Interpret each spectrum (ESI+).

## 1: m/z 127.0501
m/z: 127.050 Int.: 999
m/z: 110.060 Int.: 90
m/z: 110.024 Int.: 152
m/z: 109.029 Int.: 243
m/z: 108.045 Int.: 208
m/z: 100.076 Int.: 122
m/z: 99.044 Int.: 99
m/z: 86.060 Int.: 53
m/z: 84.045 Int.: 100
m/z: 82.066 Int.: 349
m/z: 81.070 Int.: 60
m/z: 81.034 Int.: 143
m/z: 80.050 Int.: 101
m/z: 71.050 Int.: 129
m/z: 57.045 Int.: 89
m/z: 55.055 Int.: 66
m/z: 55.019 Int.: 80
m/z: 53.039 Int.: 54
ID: Fragments: 110.024 C5H4NO2+, 84.045 C4H6NO+, 71.050 C4H7O+. C5H7N2O2+; most likely C5H6N2O2 as [M+H]+. No structure assigned. The spectrum may be mixed. Elutes at 307 s. Collision energy 30.

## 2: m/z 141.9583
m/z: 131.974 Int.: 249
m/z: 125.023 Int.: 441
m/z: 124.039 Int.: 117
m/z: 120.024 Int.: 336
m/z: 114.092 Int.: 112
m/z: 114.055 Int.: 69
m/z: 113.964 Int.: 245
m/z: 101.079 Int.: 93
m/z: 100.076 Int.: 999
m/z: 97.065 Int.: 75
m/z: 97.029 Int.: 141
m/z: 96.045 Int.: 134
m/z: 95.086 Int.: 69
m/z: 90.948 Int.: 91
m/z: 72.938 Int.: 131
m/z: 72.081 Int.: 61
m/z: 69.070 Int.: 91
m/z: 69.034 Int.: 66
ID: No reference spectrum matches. No confident formula. Mass differences fit CO to 113.964. Elutes at 307 s. Collision energy 30.

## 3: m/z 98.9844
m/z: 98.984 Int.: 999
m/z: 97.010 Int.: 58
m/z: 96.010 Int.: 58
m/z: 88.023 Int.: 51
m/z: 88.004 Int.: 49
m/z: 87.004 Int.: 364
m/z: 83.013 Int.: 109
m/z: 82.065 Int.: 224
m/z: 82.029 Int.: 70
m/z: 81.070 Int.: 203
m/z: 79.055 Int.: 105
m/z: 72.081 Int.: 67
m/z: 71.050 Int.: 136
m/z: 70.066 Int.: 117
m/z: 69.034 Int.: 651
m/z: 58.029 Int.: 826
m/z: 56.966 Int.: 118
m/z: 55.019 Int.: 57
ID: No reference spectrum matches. No confident formula. The spectrum may be mixed. Elutes at 307 s. Collision energy 30.

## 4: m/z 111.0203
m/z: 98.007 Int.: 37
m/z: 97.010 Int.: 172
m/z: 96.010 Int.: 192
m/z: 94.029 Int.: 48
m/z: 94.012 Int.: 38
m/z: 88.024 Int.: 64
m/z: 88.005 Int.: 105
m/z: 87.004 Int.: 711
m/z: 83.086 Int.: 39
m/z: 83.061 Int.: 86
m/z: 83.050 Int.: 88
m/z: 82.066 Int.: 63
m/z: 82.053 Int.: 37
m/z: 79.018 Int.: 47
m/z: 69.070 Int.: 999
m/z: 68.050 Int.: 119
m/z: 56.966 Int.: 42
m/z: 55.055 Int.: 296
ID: Ion formula probably C4H8KO+. Another ion of the same compound would help confirm this. Some main peaks are unassigned, so the spectrum may be mixed. The spectrum may be mixed. Elutes at 308 s. Collision energy 30.

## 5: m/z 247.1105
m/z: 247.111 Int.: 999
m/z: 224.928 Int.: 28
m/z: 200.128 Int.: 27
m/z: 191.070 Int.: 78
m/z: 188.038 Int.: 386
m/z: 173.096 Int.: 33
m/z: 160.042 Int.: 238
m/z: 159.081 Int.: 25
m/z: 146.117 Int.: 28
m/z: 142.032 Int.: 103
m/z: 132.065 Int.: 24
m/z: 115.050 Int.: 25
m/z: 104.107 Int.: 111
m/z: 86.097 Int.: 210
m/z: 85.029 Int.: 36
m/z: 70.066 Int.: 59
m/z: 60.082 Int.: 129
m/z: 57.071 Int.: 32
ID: Ion formula probably C10H19N2O3S+. (p = 0.81). Elutes at 308 s. Collision energy 30.
Chance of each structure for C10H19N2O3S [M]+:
  C[N+](C)(C)CCOC(=O)C1CSCC(=O)N1 (in silico): 0.11
  C[N+](C)(C)CCOC(=O)NC1CCSC1=O (in silico): 0.03
  none of these: 0.86

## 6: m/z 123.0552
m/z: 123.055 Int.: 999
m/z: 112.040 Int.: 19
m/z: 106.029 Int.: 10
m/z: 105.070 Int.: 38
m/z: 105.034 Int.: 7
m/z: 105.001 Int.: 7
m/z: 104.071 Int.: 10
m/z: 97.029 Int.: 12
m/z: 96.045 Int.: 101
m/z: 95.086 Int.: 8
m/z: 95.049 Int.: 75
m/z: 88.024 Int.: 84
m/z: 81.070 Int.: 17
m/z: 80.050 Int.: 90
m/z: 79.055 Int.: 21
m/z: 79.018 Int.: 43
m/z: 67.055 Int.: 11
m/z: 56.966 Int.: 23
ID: Tentatively Nicotinamide, NC(=O)c1cccnc1 or a related isomer (C6H6N2O, [M+H]+). Elutes at 308 s. Collision energy 30.

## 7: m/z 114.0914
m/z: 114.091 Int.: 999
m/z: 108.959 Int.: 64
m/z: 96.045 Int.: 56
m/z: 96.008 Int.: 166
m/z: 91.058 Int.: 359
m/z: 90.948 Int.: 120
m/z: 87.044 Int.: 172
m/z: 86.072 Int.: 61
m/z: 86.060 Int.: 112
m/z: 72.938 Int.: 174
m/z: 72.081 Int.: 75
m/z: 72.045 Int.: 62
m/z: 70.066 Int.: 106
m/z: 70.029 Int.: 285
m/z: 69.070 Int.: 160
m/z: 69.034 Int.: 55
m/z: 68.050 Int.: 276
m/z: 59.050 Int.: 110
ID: C6H12NO+; most likely C6H11NO as [M+H]+. No structure assigned. (p = 0.76) The spectrum may be mixed. Elutes at 308 s. Collision energy 30.
Chance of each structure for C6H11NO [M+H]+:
  Caprolactam, OC1=NCCCCC1: 0.36
  2-hydroxyhexanenitrile, CCCCC(O)C#N: 0.04
  none of these: 0.60

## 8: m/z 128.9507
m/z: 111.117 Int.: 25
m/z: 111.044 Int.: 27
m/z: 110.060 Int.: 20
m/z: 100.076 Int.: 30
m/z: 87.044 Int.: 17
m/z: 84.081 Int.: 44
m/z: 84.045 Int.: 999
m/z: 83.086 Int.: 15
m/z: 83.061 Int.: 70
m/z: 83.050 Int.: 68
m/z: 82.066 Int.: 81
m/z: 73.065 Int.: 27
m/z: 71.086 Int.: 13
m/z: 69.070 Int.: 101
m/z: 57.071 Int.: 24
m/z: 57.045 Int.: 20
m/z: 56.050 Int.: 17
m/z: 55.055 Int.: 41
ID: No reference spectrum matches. No confident formula. The spectrum may be mixed. Elutes at 309 s. Collision energy 30.

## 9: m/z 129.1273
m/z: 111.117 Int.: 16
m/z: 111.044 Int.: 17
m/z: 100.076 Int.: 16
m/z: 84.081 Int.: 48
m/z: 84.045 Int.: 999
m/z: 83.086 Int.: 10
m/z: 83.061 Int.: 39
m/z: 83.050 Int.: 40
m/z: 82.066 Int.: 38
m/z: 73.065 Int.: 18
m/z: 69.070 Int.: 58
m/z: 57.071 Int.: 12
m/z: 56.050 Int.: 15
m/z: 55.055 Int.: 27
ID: Ion formula probably C8H17O+. Another ion of the same compound would help confirm this. Some main peaks are unassigned, so the spectrum may be mixed. The spectrum may be mixed. Elutes at 309 s. Collision energy 30.

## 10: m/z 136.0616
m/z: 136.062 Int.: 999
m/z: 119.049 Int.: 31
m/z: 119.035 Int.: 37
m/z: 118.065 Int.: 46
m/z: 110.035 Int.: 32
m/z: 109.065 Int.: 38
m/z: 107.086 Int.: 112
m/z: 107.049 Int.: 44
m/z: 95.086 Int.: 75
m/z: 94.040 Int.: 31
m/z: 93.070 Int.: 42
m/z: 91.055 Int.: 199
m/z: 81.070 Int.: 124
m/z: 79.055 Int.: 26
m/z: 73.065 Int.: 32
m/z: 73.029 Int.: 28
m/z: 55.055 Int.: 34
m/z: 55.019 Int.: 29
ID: Ion formula probably C5H6N5+. May be an in-source fragment. The spectrum may be mixed. Elutes at 309 s. Collision energy 30.

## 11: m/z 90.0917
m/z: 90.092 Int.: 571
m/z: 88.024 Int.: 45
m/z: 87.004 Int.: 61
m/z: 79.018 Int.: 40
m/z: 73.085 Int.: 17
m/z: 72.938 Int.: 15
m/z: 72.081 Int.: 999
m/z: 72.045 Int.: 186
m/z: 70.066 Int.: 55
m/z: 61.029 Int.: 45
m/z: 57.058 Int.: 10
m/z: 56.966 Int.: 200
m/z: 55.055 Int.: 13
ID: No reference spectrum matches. No confident formula. Mass differences fit H2O to 72.081. Low-mass fragments fit 72.081 C4H10N+. The spectrum may be mixed. Elutes at 309 s. Collision energy 30.

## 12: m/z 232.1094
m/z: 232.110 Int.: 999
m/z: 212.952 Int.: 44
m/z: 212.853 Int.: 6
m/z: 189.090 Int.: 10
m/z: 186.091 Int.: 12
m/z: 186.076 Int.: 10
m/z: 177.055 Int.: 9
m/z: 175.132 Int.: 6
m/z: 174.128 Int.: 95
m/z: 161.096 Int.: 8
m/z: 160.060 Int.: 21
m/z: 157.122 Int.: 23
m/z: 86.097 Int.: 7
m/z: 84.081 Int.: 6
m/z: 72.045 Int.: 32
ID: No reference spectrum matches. No confident formula. Low-mass fragments fit 86.097 C5H12N+, 84.081 C5H10N+, 72.045 C3H6NO+. Elutes at 309 s. Collision energy 30.

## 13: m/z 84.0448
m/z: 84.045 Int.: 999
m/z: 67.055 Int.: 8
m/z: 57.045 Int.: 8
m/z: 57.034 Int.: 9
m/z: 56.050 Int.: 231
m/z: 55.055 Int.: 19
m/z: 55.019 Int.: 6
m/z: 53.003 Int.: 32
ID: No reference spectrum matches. No confident formula. Mass differences fit CO to 56.050. The spectrum may be mixed. Elutes at 310 s. Collision energy 30.

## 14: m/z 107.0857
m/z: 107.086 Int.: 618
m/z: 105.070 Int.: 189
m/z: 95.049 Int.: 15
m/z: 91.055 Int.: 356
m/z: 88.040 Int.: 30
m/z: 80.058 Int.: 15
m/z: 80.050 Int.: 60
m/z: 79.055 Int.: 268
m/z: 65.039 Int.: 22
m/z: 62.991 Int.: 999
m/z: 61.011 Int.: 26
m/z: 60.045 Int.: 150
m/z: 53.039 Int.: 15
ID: Ion formula C8H11+; adduct and structure open. The spectrum may be mixed. Elutes at 310 s. Collision energy 30.

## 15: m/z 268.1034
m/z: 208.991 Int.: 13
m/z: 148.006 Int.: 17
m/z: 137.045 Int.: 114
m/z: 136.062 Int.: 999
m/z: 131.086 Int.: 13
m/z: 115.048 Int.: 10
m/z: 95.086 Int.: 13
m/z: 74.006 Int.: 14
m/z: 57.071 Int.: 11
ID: Assigned ions: 137.045 C5H5N4O+, 136.062 C5H6N5+. Likely Adenosine, Nc1ncnc2c1ncn2C1OC(CO)C(O)C1O or a close isomer (C10H13N5O4, [M+H]+). Class: Purine nucleosides. (p = 0.77). Elutes at 310 s. Collision energy 30.
Chance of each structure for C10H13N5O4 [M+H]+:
  Adenosine, Nc1ncnc2c1ncn2C1OC(CO)C(O)C1O: 0.39
  none of these: 0.61

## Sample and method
Sample origin: Mus musculus
Instrument: Thermo Q Exactive Orbitrap
Study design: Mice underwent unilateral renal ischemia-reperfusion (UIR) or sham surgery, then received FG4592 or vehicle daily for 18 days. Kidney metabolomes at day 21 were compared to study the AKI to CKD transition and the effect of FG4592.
Material: kidney
Strain: C57BL/6
Method: positive mode
Treatment: unilateral ischemia-reperfusion (UIR)
Time: day 21 after surgery
Study: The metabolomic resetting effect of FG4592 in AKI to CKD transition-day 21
